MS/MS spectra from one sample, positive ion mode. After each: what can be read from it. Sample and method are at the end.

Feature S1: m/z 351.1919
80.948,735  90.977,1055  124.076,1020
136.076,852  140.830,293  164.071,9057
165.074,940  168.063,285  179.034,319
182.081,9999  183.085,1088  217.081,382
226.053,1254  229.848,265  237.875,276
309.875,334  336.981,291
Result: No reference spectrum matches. Candidate ion formulas, none certain: C18H27N2O5+ (49% of fragment height). Fragments with one fitting formula: 136.076 C8H10NO+, 124.076 C7H10NO+. Elutes at 3.3 min.

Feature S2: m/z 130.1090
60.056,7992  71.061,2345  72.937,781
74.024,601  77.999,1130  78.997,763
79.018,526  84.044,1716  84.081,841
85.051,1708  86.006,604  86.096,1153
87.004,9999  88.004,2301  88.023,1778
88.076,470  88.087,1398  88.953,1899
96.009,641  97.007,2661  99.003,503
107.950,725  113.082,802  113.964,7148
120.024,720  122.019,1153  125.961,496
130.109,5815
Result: Ion C4H12N5+, likely [M+H]+ of C4H11N5; structure open. Some main peaks are unassigned, so the spectrum may be mixed. Elutes at 3.3 min.

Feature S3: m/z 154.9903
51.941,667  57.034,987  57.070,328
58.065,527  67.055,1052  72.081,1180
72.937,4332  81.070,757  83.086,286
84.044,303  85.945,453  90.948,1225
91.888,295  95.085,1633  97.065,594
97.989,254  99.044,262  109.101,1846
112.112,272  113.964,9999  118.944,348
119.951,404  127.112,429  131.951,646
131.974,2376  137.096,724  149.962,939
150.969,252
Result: Likely iron adduct ion: FeC4H7N2O+. Confidence 0.95. Elutes at 3.3 min.

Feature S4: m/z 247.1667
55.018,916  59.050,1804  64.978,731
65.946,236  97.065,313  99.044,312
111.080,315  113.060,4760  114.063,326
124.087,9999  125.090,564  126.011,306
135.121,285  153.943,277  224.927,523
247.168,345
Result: Ion formula probably C12H19N6+. A better scan would help confirm this. Confidence 0.90. Elutes at 3.4 min.
Annotated peaks: 247.168: precursor; 124.087: C6H10N3+

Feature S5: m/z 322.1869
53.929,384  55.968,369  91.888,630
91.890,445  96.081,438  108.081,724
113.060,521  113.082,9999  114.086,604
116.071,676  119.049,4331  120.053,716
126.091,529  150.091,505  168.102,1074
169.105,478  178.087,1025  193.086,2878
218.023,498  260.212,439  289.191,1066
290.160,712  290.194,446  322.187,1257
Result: Ion formula probably C14H28NO7+. A better scan would help confirm this. Elutes at 3.4 min.

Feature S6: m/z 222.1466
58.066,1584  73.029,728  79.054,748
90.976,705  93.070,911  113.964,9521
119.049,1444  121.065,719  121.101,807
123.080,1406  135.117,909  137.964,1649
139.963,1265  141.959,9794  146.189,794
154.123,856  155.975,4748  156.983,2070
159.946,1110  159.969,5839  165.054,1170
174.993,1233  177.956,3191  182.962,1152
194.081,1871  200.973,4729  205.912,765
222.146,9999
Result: Ion formula C11H21NNaO2+; adduct and structure open. Another ion of the same compound would help confirm this. Some main peaks are unassigned, so the spectrum may be mixed. Elutes at 3.4 min.

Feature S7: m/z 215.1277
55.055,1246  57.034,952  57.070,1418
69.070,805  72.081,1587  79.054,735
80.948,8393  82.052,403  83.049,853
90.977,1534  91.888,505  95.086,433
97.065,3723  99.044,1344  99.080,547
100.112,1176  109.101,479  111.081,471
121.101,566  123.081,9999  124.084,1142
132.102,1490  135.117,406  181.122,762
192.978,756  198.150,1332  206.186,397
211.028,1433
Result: Ion C11H19O4+, likely [M+H]+ of C11H18O4; structure open. Some main peaks are unassigned, so the spectrum may be mixed. Elutes at 3.4 min.

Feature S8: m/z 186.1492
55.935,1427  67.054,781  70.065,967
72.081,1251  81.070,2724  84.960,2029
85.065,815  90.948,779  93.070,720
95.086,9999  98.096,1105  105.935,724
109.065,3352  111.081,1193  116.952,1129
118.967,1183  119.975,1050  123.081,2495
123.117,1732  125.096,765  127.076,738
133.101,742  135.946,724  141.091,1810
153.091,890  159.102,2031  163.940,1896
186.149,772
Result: Ion C10H20NO2+, likely [M+NH4]+ of C10H16O2; structure open. Confidence 0.78. Elutes at 3.4 min.
Annotated peaks: 186.149: precursor; 141.091: C8H13O2+ (loss of C2H7N); 133.101: C10H13+ (loss of 2 H2O + NH3); 127.076: C7H11O2+ (loss of C3H9N); 125.096: C8H13O+ (loss of C2H7NO); 123.117: C9H15+ (loss of CH5NO2); 123.081: C8H11O+ (loss of C2H9NO); 111.081: C7H11O+ (loss of C3H9NO); 109.065: C7H9O+ (loss of C3H11NO); 95.086: C7H11+ (loss of C3H9NO2); 93.070: C7H9+ (loss of C3H11NO2); 85.065: C5H9O+; 81.070: C6H9+; 67.054: C5H7+
Chance of each structure: Atagabalin, CC1CC(CN)(CC(=O)O)CC1C as [M+H]+: 0.08; 3,6-dimethyl-octahydro-1-benzofuran-2-one, CC1CCC2C(C1)OC(=O)C2C as [M+NH4]+: 0.04; something else: 0.88

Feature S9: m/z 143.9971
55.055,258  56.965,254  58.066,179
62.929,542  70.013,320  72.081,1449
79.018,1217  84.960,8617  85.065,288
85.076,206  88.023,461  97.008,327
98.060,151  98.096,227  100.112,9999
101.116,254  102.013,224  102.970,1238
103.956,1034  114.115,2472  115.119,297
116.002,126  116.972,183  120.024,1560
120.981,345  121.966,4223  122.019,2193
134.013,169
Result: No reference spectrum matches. Formula: undetermined. Fragments with one fitting formula: 79.018 C5H3O+. Elutes at 3.5 min.

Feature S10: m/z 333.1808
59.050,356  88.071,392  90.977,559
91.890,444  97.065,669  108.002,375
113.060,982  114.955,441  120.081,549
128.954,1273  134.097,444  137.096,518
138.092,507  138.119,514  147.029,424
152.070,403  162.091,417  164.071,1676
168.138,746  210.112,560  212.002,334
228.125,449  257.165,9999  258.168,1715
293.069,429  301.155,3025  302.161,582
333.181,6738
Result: Ion C18H25N2O4+, likely [M+H]+ of C18H24N2O4; structure open. A better scan would help confirm this. Confidence 0.91. Elutes at 3.5 min.
Annotated peaks: 333.181: precursor; 301.155: C17H21N2O3+ (loss of CH4O); 257.165: C16H21N2O+ (loss of C2H4O3); 210.112: C11H16NO3+; 168.138: C10H18NO+; 164.071: C9H10NO2+; 162.091: C10H12NO+; 152.070: C8H10NO2+; 138.092: C8H12NO+; 137.096: C9H13O+; 134.097: C9H12N+; 120.081: C8H10N+; 113.060: C6H9O2+; 97.065: C6H9O+

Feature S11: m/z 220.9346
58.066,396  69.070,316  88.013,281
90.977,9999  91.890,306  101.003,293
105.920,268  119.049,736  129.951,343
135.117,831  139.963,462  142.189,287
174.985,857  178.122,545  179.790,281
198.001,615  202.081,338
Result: Reads as inorganic or metal-containing ion. A better scan would help confirm this. Confidence 0.78. Elutes at 3.5 min.

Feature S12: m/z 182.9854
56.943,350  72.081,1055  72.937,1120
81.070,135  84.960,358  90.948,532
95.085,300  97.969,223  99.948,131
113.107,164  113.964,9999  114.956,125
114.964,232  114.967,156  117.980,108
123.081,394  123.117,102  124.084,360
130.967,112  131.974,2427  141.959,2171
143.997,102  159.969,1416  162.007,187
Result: Reads as inorganic or metal-containing ion. Confidence 0.80. Elutes at 3.5 min.

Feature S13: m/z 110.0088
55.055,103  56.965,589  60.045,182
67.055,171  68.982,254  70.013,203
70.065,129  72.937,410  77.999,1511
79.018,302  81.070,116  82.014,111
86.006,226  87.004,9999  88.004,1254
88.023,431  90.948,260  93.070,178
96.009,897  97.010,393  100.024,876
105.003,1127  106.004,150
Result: Likely magnesium adduct ion: MgC3H4NO2+. Confidence 0.94. Elutes at 3.5 min.

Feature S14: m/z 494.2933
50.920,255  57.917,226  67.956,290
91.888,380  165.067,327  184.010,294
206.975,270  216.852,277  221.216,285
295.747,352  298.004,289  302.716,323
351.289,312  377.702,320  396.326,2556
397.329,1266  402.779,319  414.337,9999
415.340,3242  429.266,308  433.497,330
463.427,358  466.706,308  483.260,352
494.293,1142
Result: Ion formula probably C27H44NO5S+. A better scan would help confirm this. Confidence 0.75. Elutes at 3.5 min.
Annotated peaks: 494.293: precursor; 414.337: C27H44NO2+ (loss of SO3); 396.326: C27H42NO+ (loss of H2O4S)

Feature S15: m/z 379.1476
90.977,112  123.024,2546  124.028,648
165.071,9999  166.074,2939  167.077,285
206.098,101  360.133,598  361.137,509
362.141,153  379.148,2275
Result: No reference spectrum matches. Candidate ion formulas, none certain: C19H24FN2O3S+ (82% of fragment height). Elutes at 3.5 min.

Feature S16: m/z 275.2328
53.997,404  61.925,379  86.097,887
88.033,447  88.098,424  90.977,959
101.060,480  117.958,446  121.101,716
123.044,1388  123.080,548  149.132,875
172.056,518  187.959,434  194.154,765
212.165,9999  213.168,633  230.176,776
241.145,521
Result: Ion C14H31N2O3+, likely [M+NH4]+ of C14H27NO3; structure open. Confidence 0.72. Elutes at 3.6 min.
Annotated peaks: 230.176: C12H24NO3+ (loss of C2H7N); 212.165: C12H22NO2+ (loss of C2H9NO); 194.154: C12H20NO+ (loss of C2H11NO2); 149.132: C11H17+; 123.080: C8H11O+; 123.044: C7H7O2+; 121.101: C9H13+; 101.060: C5H9O2+; 86.097: C5H12N+; 53.997: C2NO+

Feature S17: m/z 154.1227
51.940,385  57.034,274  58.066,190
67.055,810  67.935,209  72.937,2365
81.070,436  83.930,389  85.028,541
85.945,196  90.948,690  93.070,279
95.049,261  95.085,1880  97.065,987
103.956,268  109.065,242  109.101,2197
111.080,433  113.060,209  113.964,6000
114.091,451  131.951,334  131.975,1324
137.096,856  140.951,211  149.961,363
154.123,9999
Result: Ion formula probably C9H16NO+. Elutes at 3.6 min.

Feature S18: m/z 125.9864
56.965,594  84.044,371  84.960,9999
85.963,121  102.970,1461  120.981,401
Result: Likely calcium adduct ion: CaC3H4NO2+. Confidence 0.65. Elutes at 3.6 min.

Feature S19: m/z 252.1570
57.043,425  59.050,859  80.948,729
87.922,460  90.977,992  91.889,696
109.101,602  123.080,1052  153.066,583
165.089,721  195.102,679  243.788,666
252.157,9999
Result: Ion formula C12H23NNaO3+; adduct and structure open. Another ion of the same compound would help confirm this. Elutes at 3.6 min.

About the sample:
Source: Homo sapiens
MS platform: Q Exactive
Preparation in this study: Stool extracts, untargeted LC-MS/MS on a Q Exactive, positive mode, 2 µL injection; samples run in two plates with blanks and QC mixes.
Material: stool
Method: positive mode, Q Exactive
Clinical group: schizophrenia
Project: Schizophrenia and aging study
Keywords: Metabolomics, Stool, LC/MS
